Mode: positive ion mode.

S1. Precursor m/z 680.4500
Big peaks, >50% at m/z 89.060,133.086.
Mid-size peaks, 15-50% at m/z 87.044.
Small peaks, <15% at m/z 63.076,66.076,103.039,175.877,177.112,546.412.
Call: Ranked ion formulas (unconfirmed): C34H67NO10P+, score 0.65; C36H62N3O9+, score 0.13. Top candidate: [M+H]+ of C34H66NO10P. If C34H67NO10P+: assigned ions: 103.039 C4H7O3+, 87.044 C4H7O2+. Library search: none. Elutes at 2.2 min.

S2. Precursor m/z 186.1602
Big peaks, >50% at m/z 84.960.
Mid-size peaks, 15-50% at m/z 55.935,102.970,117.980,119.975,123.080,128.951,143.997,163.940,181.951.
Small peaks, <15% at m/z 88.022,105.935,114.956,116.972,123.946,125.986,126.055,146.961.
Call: Formula: undetermined. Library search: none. Elutes at 1.3 min.

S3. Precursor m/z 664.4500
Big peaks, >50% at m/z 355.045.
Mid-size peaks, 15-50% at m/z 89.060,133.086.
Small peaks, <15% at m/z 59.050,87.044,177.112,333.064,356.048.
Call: By mass alone: 133.086 C6H13O3+, 89.060 C4H9O2+, 87.044 C4H7O2+. Commonly read as 133.086 (polyethylene glycol unit), 89.060 (polyethylene glycol unit), though other structures fit. Formula: undetermined. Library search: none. Elutes at 2.6 min.

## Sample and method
MS platform: Q Exactive
Study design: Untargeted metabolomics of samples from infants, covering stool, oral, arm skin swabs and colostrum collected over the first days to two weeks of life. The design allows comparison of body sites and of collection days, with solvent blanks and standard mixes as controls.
Run type: blank
Method: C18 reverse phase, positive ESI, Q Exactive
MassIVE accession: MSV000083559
